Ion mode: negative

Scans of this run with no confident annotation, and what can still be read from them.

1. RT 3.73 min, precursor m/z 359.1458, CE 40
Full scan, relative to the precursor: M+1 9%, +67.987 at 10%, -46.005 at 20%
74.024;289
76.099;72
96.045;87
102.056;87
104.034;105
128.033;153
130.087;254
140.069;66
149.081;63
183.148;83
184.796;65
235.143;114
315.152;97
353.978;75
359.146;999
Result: Tentative formulas, best first: C15H23N2O8- (score 0.51, explains 77%). Assuming C15H23N2O8-: main product ions: 315.152 C14H23N2O6-, 235.143 C13H19N2O2-, 183.148 C10H19N2O-, 149.081 C6H13O4-, 130.087 C6H12NO2-, 128.033 C5H6NO3-, 104.034 C3H6NO3-, 102.056 C4H8NO2-, 96.045 C5H6NO-, 74.024 C2H4NO2-. Losses from the precursor: CO2 to 315.152.

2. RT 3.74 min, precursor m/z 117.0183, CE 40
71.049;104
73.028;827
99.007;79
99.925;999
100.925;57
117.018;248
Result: C4H5O4-; most likely C4H6O4 as [M-H]-. No structure assigned. The spectrum may be mixed.

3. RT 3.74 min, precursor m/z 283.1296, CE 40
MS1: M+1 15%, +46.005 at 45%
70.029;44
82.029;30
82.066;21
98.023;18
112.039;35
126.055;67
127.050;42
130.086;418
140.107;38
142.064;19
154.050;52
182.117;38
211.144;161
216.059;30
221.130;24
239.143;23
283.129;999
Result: Tentative composition C13H19N2O5-. Estimated probability 0.51.
Assigned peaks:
  70.029 C3H4NO-
  82.029 C4H4NO-
  82.066 C5H8N-
  98.023 C4H4NO2-
  112.039 C5H6NO2-
  126.055 C6H8NO2-
  127.050 C5H7N2O2-
  130.086 C6H12NO2-
  140.107 C8H14NO-
  142.064 C10H8N-
  154.050 C7H8NO3-
  182.117 C10H16NO2-
  211.144 C11H19N2O2-
  283.129 C13H19N2O5- (precursor)

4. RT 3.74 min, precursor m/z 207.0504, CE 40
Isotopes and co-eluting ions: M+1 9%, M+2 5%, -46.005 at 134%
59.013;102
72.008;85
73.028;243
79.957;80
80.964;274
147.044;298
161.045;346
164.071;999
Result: The ion is C7H11O7-. Some main peaks are unassigned, so the spectrum may be mixed.

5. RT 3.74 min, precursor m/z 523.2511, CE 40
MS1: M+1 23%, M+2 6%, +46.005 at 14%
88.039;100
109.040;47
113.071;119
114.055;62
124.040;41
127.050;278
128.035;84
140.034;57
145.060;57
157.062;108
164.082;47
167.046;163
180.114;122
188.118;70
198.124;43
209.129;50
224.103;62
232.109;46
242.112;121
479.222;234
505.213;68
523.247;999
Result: Fragments with one fitting formula: 140.034 C6H6NO3-, 128.035 C5H6NO3-, 88.039 C3H6NO2-.

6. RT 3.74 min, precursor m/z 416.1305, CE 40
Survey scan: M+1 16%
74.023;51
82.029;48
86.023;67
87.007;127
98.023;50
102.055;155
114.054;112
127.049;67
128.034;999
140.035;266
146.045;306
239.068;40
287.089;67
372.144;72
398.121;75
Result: C16H22N3O10-; most likely C16H23N3O10 as [M-H]-. No structure assigned. Estimated probability 0.84.
Assigned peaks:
  74.023 C2H4NO2-
  82.029 C4H4NO-
  86.023 C3H4NO2-
  98.023 C4H4NO2-
  102.055 C4H8NO2-
  114.054 C5H8NO2-
  127.049 C5H7N2O2-
  128.034 C5H6NO3-
  140.035 C6H6NO3-
  146.045 C5H8NO4-
  239.068 C15H11O3-

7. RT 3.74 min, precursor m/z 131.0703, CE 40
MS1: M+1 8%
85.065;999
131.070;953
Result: The ion is C6H11O3-. Likely class: Fatty Acyls. A better scan would help confirm this. Estimated probability 0.97.
Assigned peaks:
  85.065 C5H9O-
  131.070 C6H11O3- (precursor)

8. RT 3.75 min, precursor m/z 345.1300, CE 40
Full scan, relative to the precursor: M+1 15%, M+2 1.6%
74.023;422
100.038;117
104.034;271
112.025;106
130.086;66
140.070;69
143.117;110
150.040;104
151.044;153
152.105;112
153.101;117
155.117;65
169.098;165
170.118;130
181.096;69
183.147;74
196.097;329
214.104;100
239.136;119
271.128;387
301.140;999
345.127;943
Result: Tentative composition C14H21N2O8-. This spectrum alone may not be enough to confirm it. Estimated probability 0.73.
Assigned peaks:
  74.023 C2H4NO2-
  100.038 C4H6NO2-
  104.034 C3H6NO3-
  112.025 CH6NO5-
  130.086 C6H12NO2-
  140.070 C7H10NO2-
  143.117 C7H15N2O-
  150.040 C4H8NO5-
  153.101 C8H13N2O-
  155.117 C8H15N2O-
  169.098 C8H13N2O2-
  170.118 C9H16NO2-
  181.096 C9H13N2O2-
  196.097 C10H14NO3-
  239.136 C12H19N2O3-
  271.128 C12H19N2O5-
  301.140 C13H21N2O6-
  345.127 C14H21N2O8- (precursor)
Possible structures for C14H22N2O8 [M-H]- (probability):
  Mytilin B, COC1=C(NCC(=O)O)CC(O)(CO)CC1=NC(C(=O)O)C(C)O (0.18)
  CC(O)C(NC(=O)C1CCCN1C(CCC(=O)O)C(=O)O)C(=O)O (in silico) (0.06)
  none of these (0.76)

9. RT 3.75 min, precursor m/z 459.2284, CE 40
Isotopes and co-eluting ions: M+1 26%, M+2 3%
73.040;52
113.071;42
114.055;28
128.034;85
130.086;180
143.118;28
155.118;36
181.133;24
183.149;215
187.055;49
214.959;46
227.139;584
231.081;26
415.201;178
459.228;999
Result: C20H35N4O6S-; most likely C20H36N4O6S as [M-H]-. No structure assigned. Likely class: Carboxylic acids and derivatives. Estimated probability 0.89.
Assigned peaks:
  73.040 C2H5N2O-
  113.071 C5H9N2O-
  114.055 C5H8NO2-
  128.034 C5H6NO3-
  130.086 C6H12NO2-
  143.118 C7H15N2O-
  155.118 C8H15N2O-
  181.133 C10H17N2O-
  183.149 C10H19N2O-
  227.139 C11H19N2O3-
  415.201 C18H31N4O5S-
  459.228 C20H35N4O6S- (precursor)

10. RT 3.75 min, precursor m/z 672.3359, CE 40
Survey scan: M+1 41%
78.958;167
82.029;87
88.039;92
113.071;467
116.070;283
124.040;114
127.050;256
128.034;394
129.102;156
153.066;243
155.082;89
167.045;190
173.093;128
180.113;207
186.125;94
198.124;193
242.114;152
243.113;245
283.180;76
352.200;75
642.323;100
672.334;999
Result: Losses from the precursor: CH2O to 642.323. Fragments with one fitting formula: 128.034 C5H6NO3-, 116.070 C5H10NO2-, 113.071 C5H9N2O-, 88.039 C3H6NO2-, 82.029 C4H4NO-.

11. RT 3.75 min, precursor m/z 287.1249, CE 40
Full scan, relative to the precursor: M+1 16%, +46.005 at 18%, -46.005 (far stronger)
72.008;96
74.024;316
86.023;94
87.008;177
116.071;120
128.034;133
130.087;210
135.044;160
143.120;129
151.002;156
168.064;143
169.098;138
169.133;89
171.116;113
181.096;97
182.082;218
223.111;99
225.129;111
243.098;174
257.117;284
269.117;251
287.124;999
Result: Tentative composition C12H19N2O6-. A better scan would help confirm this. Estimated probability 0.78.
Assigned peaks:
  72.008 C2H2NO2-
  74.024 C2H4NO2-
  86.023 C3H4NO2-
  87.008 C3H3O3-
  116.071 C5H10NO2-
  128.034 C5H6NO3-
  130.087 C6H12NO2-
  135.044 C8H7O2-
  168.064 C8H10NO3-
  169.098 C8H13N2O2-
  169.133 C9H17N2O-
  181.096 C9H13N2O2-
  243.098 C10H15N2O5-
  287.124 C12H19N2O6- (precursor)

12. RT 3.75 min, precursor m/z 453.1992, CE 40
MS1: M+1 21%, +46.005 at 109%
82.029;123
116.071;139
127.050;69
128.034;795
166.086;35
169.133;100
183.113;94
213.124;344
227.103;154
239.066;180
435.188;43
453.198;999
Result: Probably not a sample metabolite as such: magnesium adduct ion, MgC18H36NO8Cl-. Estimated probability 0.52.

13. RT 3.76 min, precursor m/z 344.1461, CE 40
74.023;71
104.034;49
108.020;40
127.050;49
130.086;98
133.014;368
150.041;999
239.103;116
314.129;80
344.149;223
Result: Tentative formulas, best first: C14H22N3O7- (score 0.32, explains 79%). Fragments with one fitting formula: 74.023 C2H4NO2-. The spectrum may be mixed.

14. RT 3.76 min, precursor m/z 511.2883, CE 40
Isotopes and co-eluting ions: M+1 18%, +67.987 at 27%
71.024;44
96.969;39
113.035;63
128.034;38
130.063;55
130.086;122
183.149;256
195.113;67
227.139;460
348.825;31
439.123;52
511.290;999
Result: Tentative formulas, best first: C22H43N2O11- (score 0.20, explains 82%); C23H39N6O7- (score 0.11, explains 82%). Fragments with one fitting formula: 128.034 C5H6NO3-, 71.024 C2H3N2O-.

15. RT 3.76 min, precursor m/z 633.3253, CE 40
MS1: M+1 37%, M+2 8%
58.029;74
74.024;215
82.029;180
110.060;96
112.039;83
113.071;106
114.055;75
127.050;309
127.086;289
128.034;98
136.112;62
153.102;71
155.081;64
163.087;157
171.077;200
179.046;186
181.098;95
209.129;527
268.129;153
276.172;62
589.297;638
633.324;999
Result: Fragments with one fitting formula: 136.112 C9H14N-, 74.024 C2H4NO2-, 58.029 C2H4NO-.
